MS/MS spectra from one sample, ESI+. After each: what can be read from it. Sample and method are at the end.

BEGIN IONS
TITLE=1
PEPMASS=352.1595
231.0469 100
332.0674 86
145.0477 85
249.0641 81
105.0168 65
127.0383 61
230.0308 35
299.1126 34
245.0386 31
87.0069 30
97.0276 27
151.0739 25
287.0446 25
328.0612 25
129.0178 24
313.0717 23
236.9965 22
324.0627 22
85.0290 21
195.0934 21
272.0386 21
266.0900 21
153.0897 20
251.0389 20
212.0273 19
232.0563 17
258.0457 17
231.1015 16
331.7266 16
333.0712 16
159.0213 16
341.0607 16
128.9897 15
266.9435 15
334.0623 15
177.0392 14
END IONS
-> Composition C14H26NO9+; not identified further. A better scan would help confirm this. Some main peaks are unassigned, so the spectrum may be mixed. Retention time: 2.3 min.

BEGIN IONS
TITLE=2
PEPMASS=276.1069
144.1005 100 C7H14NO2+
276.1063 76 C11H18NO7+ (precursor)
190.1079 27 C8H16NO4+
234.9513 27
172.0923 17
148.0946 16
252.9644 15
130.0472 12
145.0278 11 C9H5O2+
120.0994 10
145.1068 9
177.0510 8
253.9625 8
192.9500 8
208.9962 8
171.0285 8 C7H7O5+
245.0645 7 C10H13O7+
259.0945 7
268.9176 7
266.0646 7
85.0273 7 C4H5O2+
158.9954 7
191.1221 7
102.0907 6 C5H12NO+
132.0781 6
229.0818 6
247.0456 6
130.0862 6 C6H12NO2+
227.9569 6
239.9872 6
244.9331 6
254.9434 6
258.0936 6
112.0745 6 C6H10NO+
182.9903 6
236.9477 6
END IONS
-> Ion formula probably C11H18NO7+. A better scan would help confirm this. Estimated probability 0.82. Retention time: 1.5 min.

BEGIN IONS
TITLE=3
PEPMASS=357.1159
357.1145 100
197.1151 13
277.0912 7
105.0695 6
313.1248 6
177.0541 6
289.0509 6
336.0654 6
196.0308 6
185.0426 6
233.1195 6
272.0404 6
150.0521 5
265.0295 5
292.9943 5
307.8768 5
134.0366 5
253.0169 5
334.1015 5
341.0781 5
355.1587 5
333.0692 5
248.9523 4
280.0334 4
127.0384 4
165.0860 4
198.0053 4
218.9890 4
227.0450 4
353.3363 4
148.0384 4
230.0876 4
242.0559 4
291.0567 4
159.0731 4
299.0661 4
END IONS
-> Composition C14H22NaO9+; not identified further. This ion alone may not settle the call. Retention time: 2.3 min.

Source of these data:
Species: Citrus sinensis
MS platform: maXis 4G
Preparation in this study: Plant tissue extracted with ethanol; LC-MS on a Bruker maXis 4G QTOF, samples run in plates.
Sample metadata: health: Unclassified; hlb disease rating: 3.5; genotype: rootstock: Swingle; material: Leaf; strain: Valencia
Data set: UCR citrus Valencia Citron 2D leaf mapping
